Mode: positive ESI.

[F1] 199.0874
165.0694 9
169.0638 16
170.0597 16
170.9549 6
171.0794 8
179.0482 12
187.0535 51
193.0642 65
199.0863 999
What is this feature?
Low-mass fragments fit 171.0794 C12H11O+. No confident formula. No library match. Retention time: 2.8 min.

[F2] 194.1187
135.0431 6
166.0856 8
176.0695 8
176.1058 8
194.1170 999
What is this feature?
C11H16NO2+; most likely C11H15NO2 as [M+H]+. No structure assigned. Retention time: 1.5 min.
Peak formulas, by exact mass: m/z 194.1170 C11H16NO2+ precursor | m/z 176.1058 C11H14NO+ (loss of H2O) | m/z 166.0856 C9H12NO2+ (loss of C2H4) | m/z 135.0431 C8H7O2+ (loss of C3H9N)

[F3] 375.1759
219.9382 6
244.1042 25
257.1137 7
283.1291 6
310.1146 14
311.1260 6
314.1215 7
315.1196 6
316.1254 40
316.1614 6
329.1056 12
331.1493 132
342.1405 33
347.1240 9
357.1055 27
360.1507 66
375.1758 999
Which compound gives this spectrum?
Ranked ion formulas (unconfirmed): C16H27N2O8+ (score 0.47, explains 65%). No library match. Retention time: 1.5 min.

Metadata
Source given for the study: environmental samples
Instrument: LTQ Orbitrap Elite
Preparation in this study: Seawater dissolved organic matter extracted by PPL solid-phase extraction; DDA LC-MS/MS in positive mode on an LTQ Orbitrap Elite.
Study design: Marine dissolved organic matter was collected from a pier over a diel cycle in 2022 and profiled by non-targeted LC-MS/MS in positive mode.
Sample: material: seawater dissolved organic matter; extract: PPL solid-phase extraction; method: positive mode DDA LC-MS/MS, LTQ Orbitrap Elite; setting: coastal pier, diel sampling
Data set: Scripps Diel Pier Study 2022 DOM Positive Mode
Repository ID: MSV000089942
